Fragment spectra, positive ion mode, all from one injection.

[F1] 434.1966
m/z 109.102, rel 4, label C8H13+
m/z 116.017, rel 4
m/z 127.112, rel 8, label C8H15O+
m/z 130.050, rel 5, label C5H8NO3+
m/z 144.014, rel 6, label CH6NO7+
m/z 149.098, rel 4
m/z 159.085, rel 70, label C8H15OS+
m/z 160.088, rel 7
m/z 161.101, rel 4
m/z 162.022, rel 15
m/z 167.110, rel 4
m/z 179.049, rel 16
m/z 202.127, rel 8, label C10H20NOS+
m/z 233.059, rel 7
m/z 271.060, rel 100, label C7H15N2O7S+
m/z 272.064, rel 18
m/z 287.143, rel 10, label C13H23N2O3S+
m/z 359.164, rel 5, label C16H27N2O5S+ (C2H5NO2 lost)
ID: Likely formula C18H31N3O7S ([M+H]+, ion C18H32N3O7S+). Likely class: Carboxylic acids and derivatives. This scan alone may not settle the call. Confidence 0.92. Eluted at 4.1 min.
Ranked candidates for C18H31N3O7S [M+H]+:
  CCCCCC(=O)CCSCC(NC(=O)CCC(N)C(=O)O)C(=O)NCC(=O)O (in silico): 0.19
  none of these: 0.81

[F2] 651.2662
m/z 140.071, rel 53, label C7H10NO2+
m/z 148.076, rel 48, label C9H10NO+
m/z 285.124, rel 16, label C16H17N2O3+
m/z 287.140, rel 100, label C16H19N2O3+
m/z 288.143, rel 19
m/z 303.135, rel 61, label C16H19N2O4+
m/z 304.138, rel 12
m/z 313.119, rel 15, label C17H17N2O4+
m/z 406.177, rel 13, label C23H24N3O4+
m/z 448.188, rel 63, label C25H26N3O5+
m/z 449.193, rel 46, label C22H29N2O8+
m/z 450.199, rel 15
m/z 474.167, rel 28, label C26H24N3O6+
m/z 475.173, rel 27, label C23H27N2O9+
m/z 589.266, rel 32, label C32H37N4O7+ (CH2O3 lost)
m/z 590.269, rel 13
m/z 615.245, rel 28, label C33H35N4O8+ (2 H2O lost)
m/z 616.248, rel 12
ID: Likely formula C33H38N4O10 ([M+H]+, ion C33H39N4O10+). Likely class: Tetrapyrroles and derivatives. Confidence 0.89. Eluted at 3.9 min.

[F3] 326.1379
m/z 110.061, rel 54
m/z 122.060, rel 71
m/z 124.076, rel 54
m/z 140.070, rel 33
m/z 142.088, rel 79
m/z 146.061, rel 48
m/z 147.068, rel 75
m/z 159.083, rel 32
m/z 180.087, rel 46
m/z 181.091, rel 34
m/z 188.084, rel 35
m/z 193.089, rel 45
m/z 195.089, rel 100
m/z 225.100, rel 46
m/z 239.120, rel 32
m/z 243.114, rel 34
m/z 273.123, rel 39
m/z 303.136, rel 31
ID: Small ions: 142.088 C7H12NO2+, 110.061 C6H8NO+. Formula: undetermined. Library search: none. Eluted at 3.9 min.

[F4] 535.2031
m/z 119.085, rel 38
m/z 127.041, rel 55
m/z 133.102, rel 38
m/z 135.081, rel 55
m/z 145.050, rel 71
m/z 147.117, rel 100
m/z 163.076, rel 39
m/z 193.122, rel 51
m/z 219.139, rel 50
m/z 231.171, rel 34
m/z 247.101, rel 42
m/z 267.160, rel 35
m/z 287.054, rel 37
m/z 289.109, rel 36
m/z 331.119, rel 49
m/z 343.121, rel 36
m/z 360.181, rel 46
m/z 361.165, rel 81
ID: Small ions: 147.117 C11H15+, 133.102 C10H13+. Formula: undetermined. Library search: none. Eluted at 4.0 min.

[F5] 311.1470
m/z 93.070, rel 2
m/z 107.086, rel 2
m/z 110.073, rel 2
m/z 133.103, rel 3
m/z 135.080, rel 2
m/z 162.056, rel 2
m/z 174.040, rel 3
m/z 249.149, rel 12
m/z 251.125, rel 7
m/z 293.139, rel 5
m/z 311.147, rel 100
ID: The ion is C14H24NaO6+. This ion alone may not settle the call. Eluted at 4.0 min.

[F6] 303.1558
m/z 84.047, rel 5
m/z 85.102, rel 4, label C6H13+
m/z 88.042, rel 3
m/z 105.069, rel 5
m/z 110.026, rel 3
m/z 127.050, rel 11, label C5H7N2O2+
m/z 128.034, rel 25, label C5H6NO3+
m/z 144.030, rel 16, label C5H6NO4+
m/z 145.061, rel 15, label C5H9N2O3+
m/z 153.017, rel 4
m/z 156.030, rel 26, label C6H6NO4+
m/z 162.040, rel 6, label C5H8NO5+
m/z 173.057, rel 11, label C6H9N2O4+
m/z 174.040, rel 100, label C6H8NO5+
m/z 175.044, rel 6
m/z 179.034, rel 4
m/z 191.068, rel 17, label C6H11N2O5+
m/z 200.128, rel 7, label C10H18NO3+
ID: Likely formula C13H22N2O6 ([M+H]+, ion C13H23N2O6+). Likely class: Carboxylic acids and derivatives. Confidence 0.83. Eluted at 4.0 min.

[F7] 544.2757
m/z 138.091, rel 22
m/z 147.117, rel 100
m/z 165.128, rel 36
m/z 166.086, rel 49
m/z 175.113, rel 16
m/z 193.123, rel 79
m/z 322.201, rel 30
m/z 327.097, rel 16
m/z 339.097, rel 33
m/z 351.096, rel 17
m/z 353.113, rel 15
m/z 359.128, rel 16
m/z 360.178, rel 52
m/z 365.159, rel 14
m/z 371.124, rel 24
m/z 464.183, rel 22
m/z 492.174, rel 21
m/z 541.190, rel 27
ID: Small ions: 147.117 C11H15+. Formula: undetermined. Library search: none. Eluted at 4.1 min.

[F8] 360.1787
m/z 86.098, rel 27
m/z 91.056, rel 14
m/z 117.070, rel 15, label C9H9+
m/z 119.088, rel 16
m/z 131.050, rel 10, label C9H7O+
m/z 132.103, rel 14, label C6H14NO2+
m/z 133.103, rel 14
m/z 135.119, rel 9
m/z 145.102, rel 41, label C11H13+
m/z 146.104, rel 10
m/z 163.112, rel 32
m/z 173.096, rel 38, label C10H11N3+•
m/z 177.103, rel 10, label C10H13N2O+
m/z 190.123, rel 11, label C12H16NO+
m/z 191.110, rel 28
m/z 301.113, rel 10
m/z 342.167, rel 13, label C15H24N3O6+ (H2O lost)
m/z 360.178, rel 100, label precursor
ID: Tentative composition C15H26N3O7+. The call may need more than this one scan. Confidence 0.50. Eluted at 4.1 min.

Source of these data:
Source given for the study: food metagenome
Instrument: maXis
Study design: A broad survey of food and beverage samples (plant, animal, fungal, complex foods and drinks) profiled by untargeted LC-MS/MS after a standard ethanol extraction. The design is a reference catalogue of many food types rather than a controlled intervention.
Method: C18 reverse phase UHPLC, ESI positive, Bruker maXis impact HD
Food category: food_source_plant
Material: Mung_beans_NS_as_to_fat_added_in_cooking
Extract: ethanol-water (19:1)
Setting: solid material, frozen
Dataset: GFOP - Food - Beverage - Data set 1
Repository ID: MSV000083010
